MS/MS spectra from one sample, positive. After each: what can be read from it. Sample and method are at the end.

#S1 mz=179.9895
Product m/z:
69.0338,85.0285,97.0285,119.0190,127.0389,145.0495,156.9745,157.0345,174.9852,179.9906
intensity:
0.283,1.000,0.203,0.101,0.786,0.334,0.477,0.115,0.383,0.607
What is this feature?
No formula scored well. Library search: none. Retention 15 s.

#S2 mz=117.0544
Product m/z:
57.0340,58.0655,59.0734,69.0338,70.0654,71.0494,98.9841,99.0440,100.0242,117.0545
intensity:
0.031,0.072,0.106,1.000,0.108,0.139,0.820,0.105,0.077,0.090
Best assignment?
Neutral losses: H2O to 99.0440, CH2O2 to 71.0494. No formula scored well. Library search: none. Retention 24 s.

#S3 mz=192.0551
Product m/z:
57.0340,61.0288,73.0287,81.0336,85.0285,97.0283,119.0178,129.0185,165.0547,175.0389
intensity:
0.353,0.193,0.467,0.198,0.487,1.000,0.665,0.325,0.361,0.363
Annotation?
No formula scored well. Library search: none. Retention 25 s.

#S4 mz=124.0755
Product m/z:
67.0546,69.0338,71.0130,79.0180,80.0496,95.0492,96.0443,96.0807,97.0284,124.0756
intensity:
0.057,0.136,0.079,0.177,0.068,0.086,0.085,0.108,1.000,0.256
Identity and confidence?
Neutral losses: CO to 96.0807, C2H7N to 79.0180. Ion formula C7H10NO+; adduct and structure open. Possibly formed in the source. Retention 32 s.

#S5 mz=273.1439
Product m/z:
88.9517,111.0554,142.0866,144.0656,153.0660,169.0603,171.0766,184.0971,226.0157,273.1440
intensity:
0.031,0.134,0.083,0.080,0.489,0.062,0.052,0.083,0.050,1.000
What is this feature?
Tentative composition C12H21N2O5+. Another ion of the same compound would help confirm this. (p = 0.58). Retention 34 s.

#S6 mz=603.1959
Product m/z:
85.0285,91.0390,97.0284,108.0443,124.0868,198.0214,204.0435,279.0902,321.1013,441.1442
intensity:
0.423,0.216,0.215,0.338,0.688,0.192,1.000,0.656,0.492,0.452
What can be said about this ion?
Neutral losses: C6H10O5 to 441.1442, C12H20O10 to 279.0902. Assigned ions: 441.1442 C18H25N4O7S+, 124.0868 C6H10N3+, 108.0443 C6H6NO+, 85.0285 C4H5O2+. Tentatively Cc1cc(C)nc(NS(=O)(=O)c2ccc(NC3OC(CO)C(OC4OC(CO)C(O)C(O)C4O)C(O)C3O)cc2)n1 or a related isomer (C24H34N4O12S, [M+H]+). Class: Benzene and substituted derivatives. (p = 0.55). Retention 42 s.
Candidates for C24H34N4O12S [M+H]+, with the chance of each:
  Cc1cc(C)nc(NS(=O)(=O)c2ccc(NC3OC(CO)C(OC4OC(CO)C(O)C(O)C4O)C(O)C3O)cc2)n1: 0.55
  not listed: 0.45

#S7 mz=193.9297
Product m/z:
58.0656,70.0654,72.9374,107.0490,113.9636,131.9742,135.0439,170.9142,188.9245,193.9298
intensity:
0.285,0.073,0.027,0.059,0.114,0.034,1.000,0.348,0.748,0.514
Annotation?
Neutral losses: HPO3 to 113.9636. No formula scored well. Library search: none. Retention 44 s.

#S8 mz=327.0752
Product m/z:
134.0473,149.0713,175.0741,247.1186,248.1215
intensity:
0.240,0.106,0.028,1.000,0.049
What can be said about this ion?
Neutral losses: SO3 to 247.1186. Fragments: 247.1186 C12H15N4O2+, 149.0713 C8H9N2O+. Tentative composition C12H15N4O5S+. (p = 0.68). Retention 83 s.

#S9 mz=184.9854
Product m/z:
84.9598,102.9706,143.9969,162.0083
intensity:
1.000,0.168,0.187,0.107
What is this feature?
Likely inorganic or metal-containing ion. (p = 0.80). Retention 135 s.

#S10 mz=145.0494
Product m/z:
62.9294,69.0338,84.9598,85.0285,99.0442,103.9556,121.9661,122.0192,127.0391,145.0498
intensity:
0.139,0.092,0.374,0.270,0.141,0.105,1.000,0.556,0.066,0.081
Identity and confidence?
Neutral losses: CH2O2 to 99.0442, C2H4O2 to 85.0285. Peaks explained: 99.0442 C5H7O2+, 85.0285 C4H5O2+. Ion formula C6H9O4+; adduct and structure open. Much of the strong signal is not assigned to this ion. Retention 136 s.

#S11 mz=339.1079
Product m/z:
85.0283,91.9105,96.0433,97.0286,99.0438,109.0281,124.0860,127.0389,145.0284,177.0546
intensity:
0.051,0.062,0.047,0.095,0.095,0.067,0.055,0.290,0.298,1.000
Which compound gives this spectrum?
Neutral losses: C6H10O5 to 177.0546. Fragments: 177.0546 C10H9O3+, 145.0284 C9H5O2+. Tentatively HY-N2723, COc1cc(C=CC(=O)OCC2OC(O)C(O)C(O)C2O)ccc1O or a related isomer (C16H20O9, [M+H-H2O]+). Class: Cinnamic acids and derivatives. (p = 0.50). Retention 152 s.
Candidates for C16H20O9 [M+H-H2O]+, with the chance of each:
  HY-N2723, COc1cc(C=CC(=O)OCC2OC(O)C(O)C(O)C2O)ccc1O: 0.16
  Feruloyl Hexoside, COc1cc(C=CC(=O)OC2OC(CO)C(O)C(O)C2O)ccc1O: 0.14
  not listed: 0.70

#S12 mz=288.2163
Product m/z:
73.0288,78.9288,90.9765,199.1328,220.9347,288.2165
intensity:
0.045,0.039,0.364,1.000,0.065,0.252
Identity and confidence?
Assigned ions: 199.1328 C11H19O3+, 73.0288 C3H5O2+. Tentative composition C15H30NO4+. Class: Carboxylic acids and derivatives. (p = 0.68). Retention 163 s.

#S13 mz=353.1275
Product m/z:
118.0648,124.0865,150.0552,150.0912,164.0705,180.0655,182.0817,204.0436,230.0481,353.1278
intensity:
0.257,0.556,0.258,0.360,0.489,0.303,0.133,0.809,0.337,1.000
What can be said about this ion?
Main product ions: 164.0705 C9H10NO2+, 150.0912 C9H12NO+, 124.0865 C6H10N3+. C15H21N4O4S+; most likely C15H20N4O4S as [M+H]+. No structure assigned. Class: Benzene and substituted derivatives. (p = 0.87). Retention 177 s.
Candidates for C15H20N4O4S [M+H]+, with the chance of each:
  Cc1cc(C)nc(NS(=O)(=O)c2ccc(NCC(O)CO)cc2)n1: 0.48
  Cc1cc(NS(=O)(=O)c2ccc(NCC(O)CO)cc2)nc(C)n1: 0.19
  not listed: 0.33

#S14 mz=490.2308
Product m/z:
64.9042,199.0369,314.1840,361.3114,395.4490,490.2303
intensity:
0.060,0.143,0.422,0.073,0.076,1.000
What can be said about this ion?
Assigned ions: 314.1840 C16H25N3NaO2+, 199.0369 C10H8NaO3+. C26H33N3NaO5+; most likely C26H33N3O5 as [M+Na]+. No structure assigned. (p = 0.72). Retention 177 s.

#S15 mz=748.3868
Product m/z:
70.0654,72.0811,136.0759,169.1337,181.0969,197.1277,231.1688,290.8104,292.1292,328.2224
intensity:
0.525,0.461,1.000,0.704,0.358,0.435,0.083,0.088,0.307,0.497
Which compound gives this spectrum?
Fragment formulas: 328.2224 C16H30N3O4+, 197.1277 C10H17N2O2+, 169.1337 C9H17N2O+, 136.0759 C8H10NO+, 72.0811 C4H10N+, 70.0654 C4H8N+. Tentatively CC(C)CC(NC(=O)C(NC(=O)C1CCCN1C(=O)C(CCC(=O)O)NC(=O)C(CCC(N)=O)NC(=O)C(N)Cc1ccc(O)cc1)C(C)C)C(=O)O or a related isomer (C35H53N7O11, [M+H]+). Class: Carboxylic acids and derivatives. (p = 0.52). Retention 178 s.
Candidates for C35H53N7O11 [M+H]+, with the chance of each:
  CC(C)CC(NC(=O)C(NC(=O)C1CCCN1C(=O)C(CCC(=O)O)NC(=O)C(CCC(N)=O)NC(=O)C(N)Cc1ccc(O)cc1)C(C)C)C(=O)O: 0.52
  not listed: 0.48

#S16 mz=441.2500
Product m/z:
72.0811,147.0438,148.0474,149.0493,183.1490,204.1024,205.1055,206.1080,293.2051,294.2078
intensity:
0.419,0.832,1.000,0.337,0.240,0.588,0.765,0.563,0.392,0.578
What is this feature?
No formula scored well. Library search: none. Retention 180 s.

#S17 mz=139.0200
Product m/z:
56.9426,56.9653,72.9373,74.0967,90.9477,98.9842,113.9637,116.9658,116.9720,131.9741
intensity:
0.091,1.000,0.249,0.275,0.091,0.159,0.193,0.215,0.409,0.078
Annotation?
Likely inorganic or metal-containing ion. (p = 0.80). Retention 184 s.

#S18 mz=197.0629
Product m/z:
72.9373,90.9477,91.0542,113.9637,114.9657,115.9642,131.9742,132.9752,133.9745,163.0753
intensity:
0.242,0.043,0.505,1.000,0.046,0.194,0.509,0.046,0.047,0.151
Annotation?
Neutral losses: H2S to 163.0753. No formula scored well. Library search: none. Retention 187 s.

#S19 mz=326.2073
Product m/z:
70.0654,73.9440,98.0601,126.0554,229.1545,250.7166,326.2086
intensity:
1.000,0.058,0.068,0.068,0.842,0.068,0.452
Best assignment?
Tentatively Pro-Pro-Ile, CCC(C)C(NC(=O)C1CCCN1C(=O)C1CCCN1)C(=O)O or a related isomer (C16H27N3O4, [M+H]+). Class: Polypeptides. (p = 0.52). Retention 201 s.
Candidates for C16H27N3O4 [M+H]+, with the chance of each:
  Pro-Pro-Ile, CCC(C)C(NC(=O)C1CCCN1C(=O)C1CCCN1)C(=O)O: 0.10
  Pro-Pro-Leu, CC(C)CC(NC(=O)C1CCCN1C(=O)C1CCCN1)C(=O)O: 0.08
  not listed: 0.82

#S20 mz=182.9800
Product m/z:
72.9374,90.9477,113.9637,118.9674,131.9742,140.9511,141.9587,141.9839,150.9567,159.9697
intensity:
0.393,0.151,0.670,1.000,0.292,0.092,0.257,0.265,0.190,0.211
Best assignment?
Likely inorganic or metal-containing ion. (p = 0.80). Retention 227 s.

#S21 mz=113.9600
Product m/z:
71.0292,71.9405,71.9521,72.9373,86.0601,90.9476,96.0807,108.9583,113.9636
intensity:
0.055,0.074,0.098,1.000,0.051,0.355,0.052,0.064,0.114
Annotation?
Likely inorganic or metal-containing ion. (p = 0.80). Retention 252 s.

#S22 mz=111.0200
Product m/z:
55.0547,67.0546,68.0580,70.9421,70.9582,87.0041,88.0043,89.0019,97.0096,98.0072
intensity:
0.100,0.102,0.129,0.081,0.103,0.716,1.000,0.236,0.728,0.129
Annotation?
No formula scored well. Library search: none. Retention 264 s.

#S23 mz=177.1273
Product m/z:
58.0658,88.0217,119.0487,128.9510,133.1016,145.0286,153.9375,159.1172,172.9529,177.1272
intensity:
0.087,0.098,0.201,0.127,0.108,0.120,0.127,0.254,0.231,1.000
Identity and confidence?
Neutral losses: H2O to 159.1172. Fragment formulas: 159.1172 C12H15+, 133.1016 C10H13+, 119.0487 C8H7O+. Ion formula C12H17O+; adduct and structure open. Retention 267 s.

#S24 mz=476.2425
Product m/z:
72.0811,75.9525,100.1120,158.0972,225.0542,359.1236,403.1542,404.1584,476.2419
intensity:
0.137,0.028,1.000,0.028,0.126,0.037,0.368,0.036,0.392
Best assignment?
Tentative composition C29H34NO5+. (p = 0.72). Retention 296 s.
Candidates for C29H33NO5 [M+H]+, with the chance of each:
  CCN(CC)CCOc1ccc(C(=C(C(=O)O)c2ccc(OC)cc2)c2ccc(OC)cc2)cc1 (in silico): 0.18
  not listed: 0.82

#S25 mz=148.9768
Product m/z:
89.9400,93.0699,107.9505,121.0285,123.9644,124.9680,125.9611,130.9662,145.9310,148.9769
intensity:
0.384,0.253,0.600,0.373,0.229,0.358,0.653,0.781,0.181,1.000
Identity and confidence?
Likely inorganic or metal-containing ion. (p = 0.80). Retention 339 s.

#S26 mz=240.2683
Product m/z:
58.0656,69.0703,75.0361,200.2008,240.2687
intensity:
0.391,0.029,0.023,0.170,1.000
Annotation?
Peaks explained: 69.0703 C5H9+, 58.0656 C3H8N+. C16H34N+; most likely C16H33N as [M+H]+. No structure assigned. (p = 0.74). Retention 360 s.

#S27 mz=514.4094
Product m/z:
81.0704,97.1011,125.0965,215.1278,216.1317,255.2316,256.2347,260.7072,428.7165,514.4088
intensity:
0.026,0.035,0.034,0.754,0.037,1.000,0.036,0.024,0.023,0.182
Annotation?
Fragments: 255.2316 C16H31O2+, 215.1278 C11H19O4+. Tentative composition C29H56NO6+. (p = 0.74). Retention 395 s.

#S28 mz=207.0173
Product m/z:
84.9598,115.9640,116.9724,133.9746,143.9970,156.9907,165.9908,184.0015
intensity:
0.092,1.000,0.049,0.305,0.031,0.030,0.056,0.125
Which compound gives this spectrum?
Likely inorganic or metal-containing ion. (p = 0.80). Retention 433 s.

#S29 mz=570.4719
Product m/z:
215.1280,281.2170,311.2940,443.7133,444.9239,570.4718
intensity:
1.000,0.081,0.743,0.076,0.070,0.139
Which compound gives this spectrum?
Formula candidates: C33H64NO6+ 0.68. Under C33H64NO6+: peaks explained: 311.2940 C20H39O2+, 215.1280 C11H19O4+. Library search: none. Retention 466 s.

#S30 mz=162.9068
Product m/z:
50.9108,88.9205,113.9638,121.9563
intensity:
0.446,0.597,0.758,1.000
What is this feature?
Likely inorganic or metal-containing ion. (p = 0.65). Retention 515 s.

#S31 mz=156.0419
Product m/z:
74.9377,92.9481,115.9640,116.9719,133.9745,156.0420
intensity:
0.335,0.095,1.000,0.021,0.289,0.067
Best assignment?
Likely inorganic or metal-containing ion. (p = 0.80). Retention 709 s.

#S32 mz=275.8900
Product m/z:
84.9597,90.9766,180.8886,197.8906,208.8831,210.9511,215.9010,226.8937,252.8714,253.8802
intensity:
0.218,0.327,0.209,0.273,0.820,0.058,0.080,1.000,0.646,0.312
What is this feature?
Likely inorganic or metal-containing ion. (p = 0.80). Retention 717 s.

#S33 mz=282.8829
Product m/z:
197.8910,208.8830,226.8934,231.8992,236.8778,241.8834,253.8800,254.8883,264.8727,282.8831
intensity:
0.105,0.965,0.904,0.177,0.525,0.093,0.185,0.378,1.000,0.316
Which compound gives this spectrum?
Likely inorganic or metal-containing ion. (p = 0.80). Retention 739 s.

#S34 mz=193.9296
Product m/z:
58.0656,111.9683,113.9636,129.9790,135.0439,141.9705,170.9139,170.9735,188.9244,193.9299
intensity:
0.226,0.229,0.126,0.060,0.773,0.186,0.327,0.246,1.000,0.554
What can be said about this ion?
Neutral losses: HPO3 to 113.9636. No formula scored well. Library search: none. Retention 745 s.

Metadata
Mass spectrometer: Q Exactive
Preparation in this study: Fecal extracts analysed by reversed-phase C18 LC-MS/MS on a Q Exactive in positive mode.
Run type: medium control
Dataset: ONR Primary - Rat - fecal
